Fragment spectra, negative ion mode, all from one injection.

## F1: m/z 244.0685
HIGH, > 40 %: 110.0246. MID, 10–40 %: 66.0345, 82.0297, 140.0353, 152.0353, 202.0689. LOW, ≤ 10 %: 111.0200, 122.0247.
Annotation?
Formula: undetermined. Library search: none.

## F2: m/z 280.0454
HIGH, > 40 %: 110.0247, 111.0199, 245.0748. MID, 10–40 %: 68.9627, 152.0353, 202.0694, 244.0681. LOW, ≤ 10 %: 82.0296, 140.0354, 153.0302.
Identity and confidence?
Precursor loses HCl to 244.0681. Formula: undetermined. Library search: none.

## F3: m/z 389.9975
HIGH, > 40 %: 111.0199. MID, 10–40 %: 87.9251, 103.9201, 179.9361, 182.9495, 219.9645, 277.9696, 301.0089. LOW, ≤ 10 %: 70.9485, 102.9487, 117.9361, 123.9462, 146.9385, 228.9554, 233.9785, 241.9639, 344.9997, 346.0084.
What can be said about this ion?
Likely inorganic or metal-containing ion. (p = 0.80).

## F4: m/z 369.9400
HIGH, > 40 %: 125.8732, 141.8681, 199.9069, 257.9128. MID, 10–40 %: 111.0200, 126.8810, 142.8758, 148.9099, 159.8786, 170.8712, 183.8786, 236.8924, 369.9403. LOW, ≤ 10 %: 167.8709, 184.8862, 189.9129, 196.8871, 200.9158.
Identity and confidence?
Likely inorganic or metal-containing ion. (p = 0.80).

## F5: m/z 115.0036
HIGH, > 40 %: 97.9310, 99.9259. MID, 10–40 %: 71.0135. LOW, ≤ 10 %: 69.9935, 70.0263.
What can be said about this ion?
Ion C4H3O4-, likely [M-H]- of C4H4O4; structure open.

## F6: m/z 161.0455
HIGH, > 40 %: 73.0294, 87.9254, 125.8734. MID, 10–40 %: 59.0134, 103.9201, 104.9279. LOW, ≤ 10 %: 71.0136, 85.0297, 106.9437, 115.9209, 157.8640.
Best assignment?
Best ion formula, uncertain: C6H9O5-.

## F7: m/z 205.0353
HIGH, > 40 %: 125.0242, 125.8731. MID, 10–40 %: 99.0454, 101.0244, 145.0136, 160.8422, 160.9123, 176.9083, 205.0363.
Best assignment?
Composition C7H9O7-; not identified further. Much of the strong signal is not assigned to this ion.

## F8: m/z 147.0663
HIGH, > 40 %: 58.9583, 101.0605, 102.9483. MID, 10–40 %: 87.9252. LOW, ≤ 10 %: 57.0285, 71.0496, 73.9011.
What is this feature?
Precursor loses CH2O2 to 101.0605. Formula: undetermined. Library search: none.

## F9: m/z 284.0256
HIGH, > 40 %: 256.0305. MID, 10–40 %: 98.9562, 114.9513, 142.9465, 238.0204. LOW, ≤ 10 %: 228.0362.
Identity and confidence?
Precursor loses CO to 256.0305, CH2O2 to 238.0204. Ranked ion formulas (unconfirmed): C7H10NO11- (49% of fragment height); C10H13Cl2FNO3- (52% of fragment height). Under C7H10NO11-: peaks explained: 256.0305 C6H10NO10-, 238.0204 C6H8NO9-, 228.0362 C5H10NO9-. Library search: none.

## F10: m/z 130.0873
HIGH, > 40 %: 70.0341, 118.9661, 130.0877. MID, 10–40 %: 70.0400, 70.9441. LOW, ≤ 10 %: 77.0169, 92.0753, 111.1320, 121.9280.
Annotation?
Ion C6H12NO2-, likely [M-H]- of C6H13NO2; structure open. Much of the strong signal is not assigned to this ion.

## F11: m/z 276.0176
HIGH, > 40 %: 186.0220 [C7H8NO3S-], 230.0121 [C8H8NO5S-], 248.0221. MID, 10–40 %: 232.0264. LOW, ≤ 10 %: 90.9690, 164.0339.
Best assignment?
Best ion formula, uncertain: C9H10NO7S-. (p = 0.67).

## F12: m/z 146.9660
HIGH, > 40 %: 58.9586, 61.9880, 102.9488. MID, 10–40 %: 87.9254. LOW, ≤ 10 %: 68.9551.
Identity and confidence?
Likely inorganic or metal-containing ion. (p = 0.80).

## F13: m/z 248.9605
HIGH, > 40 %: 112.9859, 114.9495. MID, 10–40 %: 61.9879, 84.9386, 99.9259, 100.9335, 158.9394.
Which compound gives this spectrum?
Likely inorganic or metal-containing ion. (p = 0.65).

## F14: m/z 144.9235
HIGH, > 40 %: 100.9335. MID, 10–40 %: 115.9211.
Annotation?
Likely inorganic or metal-containing ion. (p = 0.65).

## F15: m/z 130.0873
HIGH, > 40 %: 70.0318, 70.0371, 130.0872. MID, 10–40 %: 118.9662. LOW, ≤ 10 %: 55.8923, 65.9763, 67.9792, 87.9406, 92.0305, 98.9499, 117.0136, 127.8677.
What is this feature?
Best ion formula, uncertain: C6H12NO2-. Much of the strong signal is not assigned to this ion.

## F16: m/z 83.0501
HIGH, > 40 %: 67.0186 [C4H3O-], 83.0500 [precursor]. MID, 10–40 %: 65.0394 [C5H5-]. LOW, ≤ 10 %: 69.9865.
Identity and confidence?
Ion C5H7O-, likely [M-H]- of C5H8O; structure open. (p = 0.82).

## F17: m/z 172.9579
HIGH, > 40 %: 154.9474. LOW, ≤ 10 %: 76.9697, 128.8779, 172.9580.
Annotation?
Precursor loses H2O to 154.9474. Ranked ion formulas (unconfirmed): C5H2ClN2OS- (53% of fragment height). Top candidate: [M-H]- of C5H3ClN2OS. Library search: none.

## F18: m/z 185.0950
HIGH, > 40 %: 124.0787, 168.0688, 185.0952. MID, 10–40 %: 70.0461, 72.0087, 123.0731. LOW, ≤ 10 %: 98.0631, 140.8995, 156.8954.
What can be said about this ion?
Precursor loses NH3 to 168.0688. Formula: undetermined. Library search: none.

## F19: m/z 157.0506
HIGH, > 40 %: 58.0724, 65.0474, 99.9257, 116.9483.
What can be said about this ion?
Composition C7H9O4-; not identified further. Much of the strong signal is not assigned to this ion.

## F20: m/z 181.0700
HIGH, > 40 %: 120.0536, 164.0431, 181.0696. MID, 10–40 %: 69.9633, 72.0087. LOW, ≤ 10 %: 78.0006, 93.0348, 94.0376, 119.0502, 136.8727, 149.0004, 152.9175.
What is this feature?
Precursor loses NH3 to 164.0431. Formula: undetermined. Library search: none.

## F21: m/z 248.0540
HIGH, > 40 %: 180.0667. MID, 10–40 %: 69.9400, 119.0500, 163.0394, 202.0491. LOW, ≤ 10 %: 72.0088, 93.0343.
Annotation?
Precursor loses CH2O2 to 202.0491. Formula: undetermined. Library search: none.

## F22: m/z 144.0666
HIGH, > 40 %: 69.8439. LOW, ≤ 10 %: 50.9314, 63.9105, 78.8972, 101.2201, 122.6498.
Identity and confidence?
Ion C6H10NO3-, likely [M-H]- of C6H11NO3; structure open. Much of the strong signal is not assigned to this ion.

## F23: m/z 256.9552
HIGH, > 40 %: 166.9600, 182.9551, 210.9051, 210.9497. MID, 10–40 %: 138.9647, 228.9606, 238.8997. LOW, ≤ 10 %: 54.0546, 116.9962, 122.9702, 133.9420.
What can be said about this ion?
Likely inorganic or metal-containing ion. (p = 0.80).

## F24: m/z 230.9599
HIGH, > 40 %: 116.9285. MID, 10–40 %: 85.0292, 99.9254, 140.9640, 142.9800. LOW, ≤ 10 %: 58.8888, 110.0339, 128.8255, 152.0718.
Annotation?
Likely inorganic or metal-containing ion. (p = 0.65).

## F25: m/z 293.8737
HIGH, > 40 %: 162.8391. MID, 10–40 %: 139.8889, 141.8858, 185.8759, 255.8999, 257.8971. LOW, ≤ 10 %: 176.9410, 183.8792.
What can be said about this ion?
Likely inorganic or metal-containing ion. (p = 0.80).
